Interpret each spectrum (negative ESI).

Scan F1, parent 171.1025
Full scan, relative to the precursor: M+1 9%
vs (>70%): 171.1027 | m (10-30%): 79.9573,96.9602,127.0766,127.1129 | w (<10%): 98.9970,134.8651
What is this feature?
Ion formula C9H15O3-; adduct and structure open. It comes off at 189 s. Collision energy 77.

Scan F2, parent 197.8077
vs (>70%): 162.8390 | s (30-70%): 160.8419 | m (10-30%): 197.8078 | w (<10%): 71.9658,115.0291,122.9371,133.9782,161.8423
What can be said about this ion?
Likely inorganic or metal-containing ion. It comes off at 189 s. Collision energy 77.

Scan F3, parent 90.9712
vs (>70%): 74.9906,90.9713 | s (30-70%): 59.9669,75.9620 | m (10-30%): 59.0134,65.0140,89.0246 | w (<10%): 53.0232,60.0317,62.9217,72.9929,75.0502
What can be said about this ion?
Unassigned. It comes off at 188 s. Collision energy 77.

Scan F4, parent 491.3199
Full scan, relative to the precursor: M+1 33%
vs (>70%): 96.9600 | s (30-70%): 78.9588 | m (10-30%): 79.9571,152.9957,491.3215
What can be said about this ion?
Likely CCC(C=CC(C)C1CCC2C3CC=C4CC(OS(=O)(=O)O)CCC4(C)C3CCC12C)C(C)C or a close isomer (C29H48O4S, [M-H]-). Likely class: Steroids and steroid derivatives. It comes off at 195 s. Collision energy 77.
Possible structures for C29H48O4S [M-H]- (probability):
CCC(C=CC(C)C1CCC2C3CC=C4CC(OS(=O)(=O)O)CCC4(C)C3CCC12C)C(C)C 0.21
Hymenosulfate, CC(=CC(C)C1CCC2C3CC=C4CC(OS(=O)(=O)O)CCC4(C)C3CCC12C)C(C)C(C)C 0.04
other 0.75
Fragment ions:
96.9600 = HO4S-
491.3215 = C29H47O4S- (precursor)

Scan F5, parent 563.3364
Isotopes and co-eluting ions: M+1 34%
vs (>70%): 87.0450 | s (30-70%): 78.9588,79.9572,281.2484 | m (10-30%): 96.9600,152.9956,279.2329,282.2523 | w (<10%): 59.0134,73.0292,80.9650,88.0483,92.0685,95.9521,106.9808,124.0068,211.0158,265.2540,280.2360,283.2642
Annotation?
Fragments with one fitting formula: 87.0450 C4H7O2-, 73.0292 C3H5O2-. It comes off at 192 s. Collision energy 77.

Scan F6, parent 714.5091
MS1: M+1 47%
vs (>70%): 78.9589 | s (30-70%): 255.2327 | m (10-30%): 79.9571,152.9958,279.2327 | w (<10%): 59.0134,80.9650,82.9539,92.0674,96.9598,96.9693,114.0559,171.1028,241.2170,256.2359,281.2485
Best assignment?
Formula candidates: C39H73NO8P- (71% of fragment height). If right, neutral C39H74NO8P, [M-H]-. Under C39H73NO8P-: peaks explained: 279.2327 C18H31O2-, 255.2327 C16H31O2-, 152.9958 C3H6O5P-, 114.0559 C5H8NO2-, 96.9693 H2O4P-, 78.9589 O3P-. It comes off at 192 s. Collision energy 77.

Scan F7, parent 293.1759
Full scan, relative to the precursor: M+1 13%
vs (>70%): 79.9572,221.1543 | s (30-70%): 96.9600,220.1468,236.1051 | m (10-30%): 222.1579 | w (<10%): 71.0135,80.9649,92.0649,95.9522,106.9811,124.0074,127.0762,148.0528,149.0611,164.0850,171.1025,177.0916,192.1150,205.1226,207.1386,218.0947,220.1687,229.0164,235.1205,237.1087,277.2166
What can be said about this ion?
Ion formula probably C17H25O4-. The call may need more than this one scan. It comes off at 189 s. Collision energy 77.
Possible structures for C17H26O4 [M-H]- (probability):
CC(C)(C)C1=CC(O)(CCC(=O)O)C=C(C(C)(C)C)C1=O 0.17
(3,5-ditert-butyl-4-hydroxyphenyl) 3-hydroxypropanoate, CC(C)(C)c1cc(OC(=O)CCO)cc(C(C)(C)C)c1O 0.03
other 0.80
Fragment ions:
71.0135 = C3H3O2-
149.0611 = C9H9O2-
177.0916 = C11H13O2-
205.1226 = C13H17O2- (loss of C4H8O2)
220.1468 = C14H20O2-•
221.1543 = C14H21O2- (loss of C3H4O2)
236.1051 = C13H16O4-•

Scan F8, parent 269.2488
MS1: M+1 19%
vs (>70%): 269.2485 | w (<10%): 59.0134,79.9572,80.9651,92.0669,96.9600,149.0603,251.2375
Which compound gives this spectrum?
Ion formula probably C17H33O2-. It comes off at 194 s. Collision energy 77.

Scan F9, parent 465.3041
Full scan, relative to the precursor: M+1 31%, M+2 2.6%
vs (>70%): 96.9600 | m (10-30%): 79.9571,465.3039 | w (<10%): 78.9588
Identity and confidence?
Likely cholesterol sulfate, CC(C)CCCC(C)C1CCC2C3CC=C4CC(OS(=O)(=O)O)CCC4(C)C3CCC12C or a close isomer (C27H46O4S, [M-H]-). Likely class: Steroids and steroid derivatives. It comes off at 195 s. Collision energy 77.
Possible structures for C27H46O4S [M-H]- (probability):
cholesterol sulfate, CC(C)CCCC(C)C1CCC2C3CC=C4CC(OS(=O)(=O)O)CCC4(C)C3CCC12C 0.50
CC(CCC(C)(C)C)C1CCC2C3CC=C4CC(OS(=O)(=O)O)CCC4(C)C3CCC12C 0.04
CCC(C)CCC(C)C1CCC2C3CC=C4CC(OS(=O)(=O)O)CCC4(C)C3CCC12C (in silico) 0.03
other 0.43
Fragment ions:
96.9600 = HO4S-
465.3039 = C27H45O4S- (precursor)

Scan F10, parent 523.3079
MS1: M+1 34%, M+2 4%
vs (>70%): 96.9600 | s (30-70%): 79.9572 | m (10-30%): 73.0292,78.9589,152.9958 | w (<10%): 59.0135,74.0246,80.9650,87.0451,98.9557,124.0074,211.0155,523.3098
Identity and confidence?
[M+HCOO]- of C28H46O4S; a weak lead is CC(C)C(C)C=CC(C)C1CCC2C3CC=C4CC(OS(=O)(=O)O)CCC4(C)C3CCC12C or something close to it. Another ion of the same compound would help confirm this. It comes off at 192 s. Collision energy 77.
Fragment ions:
73.0292 = C3H5O2-
87.0451 = C4H7O2-
96.9600 = HO4S-
523.3098 = C29H47O6S- (precursor)

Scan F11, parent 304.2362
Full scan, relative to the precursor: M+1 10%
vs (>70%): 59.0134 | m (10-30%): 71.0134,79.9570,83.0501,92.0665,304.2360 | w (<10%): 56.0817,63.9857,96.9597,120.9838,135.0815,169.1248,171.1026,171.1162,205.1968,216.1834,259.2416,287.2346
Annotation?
Tentatively the lipid FA 20:4 (C20H32O2, [M-H]-). What was isolated is the M+1 isotope of that ion. It comes off at 194 s. Collision energy 77.

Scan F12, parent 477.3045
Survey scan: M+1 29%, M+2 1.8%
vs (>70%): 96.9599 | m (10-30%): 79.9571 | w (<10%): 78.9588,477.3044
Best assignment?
Likely CC(C)C(C)C=CC(C)C1CCC2C3CC=C4CC(OS(=O)(=O)O)CCC4(C)C3CCC12C or a close isomer (C28H46O4S, [M-H]-). Likely class: Steroids and steroid derivatives. It comes off at 195 s. Collision energy 77.
Possible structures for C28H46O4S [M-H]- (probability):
CC(C)C(C)C=CC(C)C1CCC2C3CC=C4CC(OS(=O)(=O)O)CCC4(C)C3CCC12C 0.32
C=CC(C)CCCC(C)C1CCC2C3CC=C4CC(OS(=O)(=O)O)CCC4(C)C3CCC12C 0.04
other 0.64
Fragment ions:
96.9599 = HO4S-
477.3044 = C28H45O4S- (precursor)

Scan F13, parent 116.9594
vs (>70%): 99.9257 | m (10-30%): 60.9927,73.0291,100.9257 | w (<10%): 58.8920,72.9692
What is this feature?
Likely inorganic or metal-containing ion. The spectrum may be mixed. It comes off at 188 s. Collision energy 77.

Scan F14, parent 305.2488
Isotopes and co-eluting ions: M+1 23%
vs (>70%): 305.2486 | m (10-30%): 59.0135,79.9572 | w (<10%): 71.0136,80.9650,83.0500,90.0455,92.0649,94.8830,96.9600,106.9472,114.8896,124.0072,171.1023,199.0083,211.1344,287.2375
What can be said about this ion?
C20H33O2-; most likely C20H34O2 as [M-H]-. No structure assigned. Likely class: Fatty Acyls. It comes off at 190 s. Collision energy 77.
Fragment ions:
59.0135 = C2H3O2-
71.0136 = C3H3O2-
83.0500 = C5H7O-
287.2375 = C20H31O- (loss of H2O)
305.2486 = C20H33O2- (precursor)

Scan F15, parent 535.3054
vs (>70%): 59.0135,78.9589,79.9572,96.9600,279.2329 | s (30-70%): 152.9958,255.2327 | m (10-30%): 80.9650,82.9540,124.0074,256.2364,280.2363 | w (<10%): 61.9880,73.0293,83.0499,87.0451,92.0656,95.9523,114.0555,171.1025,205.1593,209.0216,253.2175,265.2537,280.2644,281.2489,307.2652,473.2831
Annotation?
Fragments with one fitting formula: 114.0555 C5H8NO2-, 87.0451 C4H7O2-, 73.0293 C3H5O2-, 59.0135 C2H3O2-. The spectrum may be mixed. It comes off at 196 s. Collision energy 77.

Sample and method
Species named by the depositors: Mus musculus
Instrument: Thermo Q Exactive Orbitrap
Preparation in this study: Stool homogenized in 50% acetonitrile, extracted with cold methanol containing labelled internal standards; 10 uL injected on HILIC (ZIC-pHILIC) LC-MS, Q Exactive Orbitrap, full scan with polarity switching, 85-1275 m/z; IDEOM processing.
This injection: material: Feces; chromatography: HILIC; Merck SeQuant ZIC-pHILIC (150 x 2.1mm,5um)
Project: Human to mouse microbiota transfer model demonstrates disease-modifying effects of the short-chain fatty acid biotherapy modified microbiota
